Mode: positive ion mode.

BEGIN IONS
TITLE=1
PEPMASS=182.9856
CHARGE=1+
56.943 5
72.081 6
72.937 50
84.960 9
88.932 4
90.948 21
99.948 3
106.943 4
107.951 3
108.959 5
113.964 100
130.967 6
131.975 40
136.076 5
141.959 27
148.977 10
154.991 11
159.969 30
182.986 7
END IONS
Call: Likely inorganic or metal-containing ion. Retention time: 3.3 min.

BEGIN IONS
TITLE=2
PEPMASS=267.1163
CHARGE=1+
67.055 6 C5H7+
72.045 17 C3H6NO+ loss of C10H13NOS
78.037 11 C2H8NS+ loss of C11H11NO2
81.070 15 C6H9+ loss of C7H10N2O2S
91.054 63 C7H7+ benzyl/tropylium
93.070 8 C7H9+ from *Cc1ccccc1
95.086 17 C7H11+ loss of C6H8N2O2S
102.037 16 C4H8NS+ loss of C9H11NO2
105.070 6 C8H9+ loss of C5H10N2O2S
107.086 13 C8H11+ loss of C5H8N2O2S
109.101 12 C8H13+ loss of C5H6N2O2S
114.038 9 C5H8NS+ loss of C8H11NO2
119.086 8 C9H11+ loss of C4H8N2O2S
120.048 11 C4H10NOS+ from *CC(=O)NCCS
120.081 27 C8H10N+ loss of C5H9NO2S
121.102 6
131.064 13 C5H11N2S+ loss of C8H8O2
132.048 16 C5H10NOS+ from *CCC(=O)NCCS
133.102 6 C10H13+ loss of C3H6N2O2S
135.081 9 C9H11O+ loss of C4H8N2OS
136.062 16
145.102 9 C11H13+ loss of C2H6N2O2S
148.076 16 C9H10NO+ from *CNC(=O)Cc1ccccc1
149.075 52 C5H13N2OS+ from *NCCC(=O)NCCS
159.117 6 C12H15+ loss of CH4N2O2S
164.031 9
173.037 9
187.149 9
190.087 100 C11H12NO2+ from *C(=O)CCNC(=O)Cc1ccccc1
191.090 11
194.042 21
196.080 6 C10H14NOS+ loss of C3H5NO
205.159 13
215.143 9
233.154 23
267.116 33 C13H19N2O2S+ precursor
END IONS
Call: [M+H]+ of C13H18N2O2S, probably 3-[(2-phenylacetyl)amino]-N-(2-sulfanylethyl)propanamide, O=C(CCNC(=O)Cc1ccccc1)NCCS. Retention time: 3.3 min.
Candidates for C13H18N2O2S [M+H]+, with the chance of each: 0.76 3-[(2-phenylacetyl)amino]-N-(2-sulfanylethyl)propanamide, O=C(CCNC(=O)Cc1ccccc1)NCCS | 0.24 something else

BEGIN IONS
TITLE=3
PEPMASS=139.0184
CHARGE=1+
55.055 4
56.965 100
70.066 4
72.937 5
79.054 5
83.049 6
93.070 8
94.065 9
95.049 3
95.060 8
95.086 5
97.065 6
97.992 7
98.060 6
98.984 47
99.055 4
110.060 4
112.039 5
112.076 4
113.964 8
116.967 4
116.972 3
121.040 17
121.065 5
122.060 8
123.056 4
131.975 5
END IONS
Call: Likely inorganic or metal-containing ion. This scan alone may not settle the call. Retention time: 3.3 min.

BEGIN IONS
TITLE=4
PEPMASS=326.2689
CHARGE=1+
55.055 15 C4H7+
57.070 15 C4H9+
60.045 12 C2H6NO+
67.055 17 C5H7+
69.070 24 C5H9+
79.054 10 C6H7+
80.050 10 C5H6N+
81.070 29 C6H9+
82.065 64 C5H8N+
83.086 17 C6H11+
91.054 17 C7H7+
93.070 25 C7H9+
94.065 18 C6H8N+
95.086 22 C7H11+
97.101 23 C7H13+
105.070 18 C8H9+
107.086 20 C8H11+
109.065 10 C7H9O+
109.101 15 C8H13+
110.060 15 C6H8NO+
112.076 15 C6H10NO+
117.070 9 C9H9+
119.086 17 C9H11+
121.102 15
123.081 10 C8H11O+
131.086 16 C10H11+ loss of C9H25NO3
133.102 11 C10H13+ loss of C9H23NO3
135.117 13 C10H15+ loss of C9H21NO3
149.096 10 C10H13O+ loss of C9H23NO2
181.159 12 C12H21O+ loss of C7H15NO2
202.085 14
290.248 13 C19H32NO+ loss of 2 H2O
291.196 17
308.259 100 C19H34NO2+ loss of H2O
309.262 22
326.269 11 C19H36NO3+ precursor
END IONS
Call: Tentatively the lipid SPB 19:3;O3 (C19H35NO3, [M+H]+). Retention time: 3.3 min.

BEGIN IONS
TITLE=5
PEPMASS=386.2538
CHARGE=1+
67.055 24 C5H7+
79.054 28 C6H7+
81.070 59 C6H9+
86.097 38
91.054 26 C7H7+
93.070 47 C7H9+
95.086 48 C7H11+
97.065 25 C6H9O+
105.070 37 C8H9+
107.086 42 C8H11+
109.065 51 C7H9O+
109.101 36 C8H13+
117.070 25 C9H9+
119.086 43 C9H11+
121.102 51
129.070 22 C10H9+
131.050 27 C9H7O+
131.086 36 C10H11+
133.102 39 C10H13+
137.097 29 C9H13O+
145.102 44 C11H13+
147.081 23 C10H11O+
147.117 23 C11H15+
149.096 26 C10H13O+
157.101 23 C12H13+
159.117 26 C12H15+
161.096 28 C11H13O+
162.068 57 C10H10O2+•
171.117 26 C13H15+
173.097 31 C12H13O+
191.107 35 C12H15O2+ loss of C8H21NO4
228.048 100
274.054 28
315.196 43 C20H27O3+ loss of H9NO3
333.206 65 C20H29O4+ loss of 2 H2O + NH3
337.071 39
END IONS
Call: Composition C20H36NO6+; not identified further. Retention time: 3.3 min.

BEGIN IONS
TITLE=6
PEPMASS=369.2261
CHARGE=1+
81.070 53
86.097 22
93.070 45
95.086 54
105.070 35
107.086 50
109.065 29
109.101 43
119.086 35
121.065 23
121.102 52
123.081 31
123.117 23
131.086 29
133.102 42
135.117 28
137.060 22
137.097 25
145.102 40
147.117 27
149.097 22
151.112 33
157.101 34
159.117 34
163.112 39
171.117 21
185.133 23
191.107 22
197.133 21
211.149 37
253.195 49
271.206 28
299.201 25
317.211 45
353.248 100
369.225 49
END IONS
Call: Fragments with one fitting formula: 171.117 C13H15+, 163.112 C11H15O+, 159.117 C12H15+, 157.101 C12H13+, 151.112 C10H15O+, 149.097 C10H13O+, 147.117 C11H15+, 145.102 C11H13+, 137.097 C9H13O+, 137.060 C8H9O2+, 135.117 C10H15+, 133.102 C10H13+, 131.086 C10H11+, 123.117 C9H15+, 123.081 C8H11O+, 121.065 C8H9O+, 119.086 C9H11+, 109.101 C8H13+, 109.065 C7H9O+, 107.086 C8H11+, 105.070 C8H9+, 95.086 C7H11+, 93.070 C7H9+, 86.097 C5H12N+, 81.070 C6H9+. Possible markers: 86.097 (leucine or isoleucine immonium). Retention time: 3.3 min.

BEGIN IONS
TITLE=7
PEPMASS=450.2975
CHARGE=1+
67.055 4 C5H7+
69.070 3 C5H9+
70.066 5 C4H8N+
72.081 3 C4H10N+
74.072 3
81.070 8 C6H9+
83.061 5 C4H7N2+
84.081 5 C5H10N+
86.097 8 C5H12N+
93.070 6 C7H9+
95.061 12 C5H7N2+
95.086 6 C7H11+
99.081 3 C6H11O+
105.070 4 C8H9+
107.086 5 C8H11+
109.102 4 C8H13+
110.072 74 C5H8N3+
111.075 4
112.087 7 C5H10N3+
114.067 3
119.086 3 C9H11+
121.102 5
126.022 22
131.086 3
133.102 5 C10H13+
135.117 3 C10H15+
137.060 3
145.102 4 C11H13+
147.117 3 C11H15+
156.077 37 C6H10N3O2+
369.065 17
387.076 4
404.291 22 C23H38N3O3+ loss of CH2O2
405.296 5
406.306 3 C23H40N3O3+ loss of CO2
450.297 100 C24H40N3O5+ precursor
END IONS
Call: C24H40N3O5+; most likely C24H39N3O5 as [M+H]+. No structure assigned. Class: Carboxylic acids and derivatives. Retention time: 3.3 min.

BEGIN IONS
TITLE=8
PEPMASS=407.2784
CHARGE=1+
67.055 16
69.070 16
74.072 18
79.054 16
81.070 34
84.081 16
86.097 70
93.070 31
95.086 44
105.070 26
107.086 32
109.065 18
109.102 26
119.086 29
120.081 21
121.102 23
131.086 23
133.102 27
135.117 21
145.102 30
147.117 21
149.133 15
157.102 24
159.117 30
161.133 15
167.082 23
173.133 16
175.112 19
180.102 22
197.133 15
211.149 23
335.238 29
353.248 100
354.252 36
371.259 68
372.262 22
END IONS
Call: Mass differences fit 2 H2O to 371.259, 3 H2O to 353.248. Fragments with one fitting formula: 173.133 C13H17+, 167.082 C8H11N2O2+, 161.133 C12H17+, 159.117 C12H15+, 157.102 C12H13+, 149.133 C11H17+, 147.117 C11H15+, 145.102 C11H13+, 135.117 C10H15+, 133.102 C10H13+, 131.086 C10H11+, 120.081 C8H10N+, 119.086 C9H11+, 109.102 C8H13+, 109.065 C7H9O+, 107.086 C8H11+, 105.070 C8H9+, 95.086 C7H11+, 93.070 C7H9+, 86.097 C5H12N+, 84.081 C5H10N+, 81.070 C6H9+, 79.054 C6H7+, 74.072 C2H8N3+, 69.070 C5H9+, 67.055 C5H7+. Possible markers: 120.081 (phenylalanine immonium), 86.097 (leucine or isoleucine immonium), 84.081 (lysine or pipecolate immonium). Retention time: 3.3 min.

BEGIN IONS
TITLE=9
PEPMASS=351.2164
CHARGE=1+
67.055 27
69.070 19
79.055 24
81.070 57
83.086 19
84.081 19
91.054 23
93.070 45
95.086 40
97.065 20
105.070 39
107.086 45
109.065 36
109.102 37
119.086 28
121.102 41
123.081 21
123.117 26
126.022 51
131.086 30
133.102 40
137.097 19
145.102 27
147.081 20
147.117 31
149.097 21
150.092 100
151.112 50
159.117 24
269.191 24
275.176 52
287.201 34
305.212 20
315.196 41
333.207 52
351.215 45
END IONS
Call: Mass differences fit H2O to 333.207, 2 H2O to 315.196, CH2O2 to 305.212, CH2O2 + H2O to 287.201. Fragments with one fitting formula: 159.117 C12H15+, 151.112 C10H15O+, 150.092 C9H12NO+, 149.097 C10H13O+, 147.117 C11H15+, 145.102 C11H13+, 137.097 C9H13O+, 133.102 C10H13+, 131.086 C10H11+, 123.117 C9H15+, 123.081 C8H11O+, 119.086 C9H11+, 109.102 C8H13+, 109.065 C7H9O+, 107.086 C8H11+, 105.070 C8H9+, 97.065 C6H9O+, 95.086 C7H11+, 93.070 C7H9+, 91.054 C7H7+, 84.081 C5H10N+, 83.086 C6H11+, 81.070 C6H9+, 79.055 C6H7+, 69.070 C5H9+, 67.055 C5H7+. Possible markers: 91.054 (benzyl or tropylium), 84.081 (lysine or pipecolate immonium). Retention time: 3.3 min.

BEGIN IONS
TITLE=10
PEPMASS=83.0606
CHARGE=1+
55.055 11
56.050 100 C3H6N+ loss of HCN
58.066 7
59.050 31
65.961 6
74.060 8
74.097 37
83.061 59 C4H7N2+ precursor
END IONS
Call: [M+H]+ of C4H6N2; best candidate, uncertain: Fomepizole, Cc1cn[nH]c1. Class: Azoles. Retention time: 3.3 min.
Candidates for C4H6N2 [M+H]+, with the chance of each: 0.62 Fomepizole, Cc1cn[nH]c1 | 0.06 4-methylimidazole, Cc1cnc[nH]1 | 0.32 something else

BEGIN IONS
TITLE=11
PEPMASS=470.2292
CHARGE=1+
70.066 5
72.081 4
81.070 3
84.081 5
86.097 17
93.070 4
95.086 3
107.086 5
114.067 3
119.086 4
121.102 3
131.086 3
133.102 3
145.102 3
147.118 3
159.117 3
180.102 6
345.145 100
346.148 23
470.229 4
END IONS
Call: Formula candidates: C25H32N3O6+ (91% of fragment height). If right, neutral C25H31N3O6, [M+H]+. If C25H32N3O6+: peaks explained: 345.145 C18H21N2O5+, 180.102 C10H14NO2+, 107.086 C8H11+, 86.097 C5H12N+, 84.081 C5H10N+, 70.066 C4H8N+. Retention time: 3.3 min.

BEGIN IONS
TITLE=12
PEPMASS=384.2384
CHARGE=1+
67.055 31 C5H7+
69.070 34 C5H9+
70.066 28
74.072 100
81.070 56 C6H9+
84.081 26
86.097 42
91.054 23 C7H7+
93.070 42 C7H9+
95.086 45 C7H11+
97.065 24 C6H9O+
105.070 37 C8H9+
107.086 48 C8H11+
109.065 35 C7H9O+
109.102 29 C8H13+
119.086 41 C9H11+
121.065 24 C8H9O+
121.102 42
123.081 28 C8H11O+
133.102 42 C10H13+
135.117 26 C10H15+
137.097 39 C9H13O+
145.102 35 C11H13+
147.117 30 C11H15+
149.097 30 C10H13O+
151.112 23 C10H15O+
159.117 32 C12H15+
161.096 26 C11H13O+
167.107 45 C10H15O2+
257.191 25 C18H25O+ loss of C2H9NO5
285.185 54 C19H25O2+ loss of CH9NO4
303.196 73 C19H27O3+ loss of CH7NO3
321.207 32 C19H29O4+ loss of CH5NO2
331.191 55 C20H27O4+ loss of 2 H2O + NH3
333.206 27
349.201 36 C20H29O5+ loss of H2O + NH3
END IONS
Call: Composition C20H34NO6+; not identified further. Retention time: 3.4 min.

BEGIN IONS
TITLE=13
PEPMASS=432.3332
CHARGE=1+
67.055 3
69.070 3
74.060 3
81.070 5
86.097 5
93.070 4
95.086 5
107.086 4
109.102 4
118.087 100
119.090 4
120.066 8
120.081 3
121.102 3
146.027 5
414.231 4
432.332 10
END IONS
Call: Fragments with one fitting formula: 120.066 C4H10NO3+, 118.087 C5H12NO2+, 81.070 C6H9+. Formula candidates: C23H46NO6+ (83% of fragment height). Retention time: 3.4 min.

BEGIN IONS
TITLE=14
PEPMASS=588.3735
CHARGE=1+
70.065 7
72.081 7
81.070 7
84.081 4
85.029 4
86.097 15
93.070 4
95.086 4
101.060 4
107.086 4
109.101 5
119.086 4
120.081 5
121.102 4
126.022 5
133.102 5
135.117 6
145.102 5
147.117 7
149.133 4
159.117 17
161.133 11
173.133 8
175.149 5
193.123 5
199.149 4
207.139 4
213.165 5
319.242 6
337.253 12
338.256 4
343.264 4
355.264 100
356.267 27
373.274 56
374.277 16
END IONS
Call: C30H54NO10+; most likely C30H50O10 as [M+NH4]+. No structure assigned. Some main peaks are unassigned, so the spectrum may be mixed. Retention time: 3.4 min.

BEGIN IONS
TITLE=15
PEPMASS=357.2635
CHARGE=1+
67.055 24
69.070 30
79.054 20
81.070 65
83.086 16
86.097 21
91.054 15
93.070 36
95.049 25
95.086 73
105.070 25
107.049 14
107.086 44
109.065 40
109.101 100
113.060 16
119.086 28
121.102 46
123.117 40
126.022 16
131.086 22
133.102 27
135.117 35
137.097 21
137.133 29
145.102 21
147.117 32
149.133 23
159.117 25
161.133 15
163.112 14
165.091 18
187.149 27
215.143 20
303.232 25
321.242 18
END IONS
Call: Mass differences fit 2 H2O to 321.242, 3 H2O to 303.232. Fragments with one fitting formula: 149.133 C11H17+, 147.117 C11H15+, 145.102 C11H13+, 137.133 C10H17+, 137.097 C9H13O+, 135.117 C10H15+, 133.102 C10H13+, 131.086 C10H11+, 123.117 C9H15+, 119.086 C9H11+, 113.060 C6H9O2+, 109.101 C8H13+, 109.065 C7H9O+, 107.086 C8H11+, 107.049 C7H7O+, 105.070 C8H9+, 95.086 C7H11+, 95.049 C6H7O+, 93.070 C7H9+, 91.054 C7H7+, 86.097 C5H12N+, 83.086 C6H11+, 81.070 C6H9+, 79.054 C6H7+, 69.070 C5H9+, 67.055 C5H7+. Possible markers: 91.054 (benzyl or tropylium), 86.097 (leucine or isoleucine immonium). Retention time: 3.4 min.

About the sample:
Organism or sample type: Mus musculus
MS platform: Q-Exactive
Run details: material: feces
Data set: assorted dataset
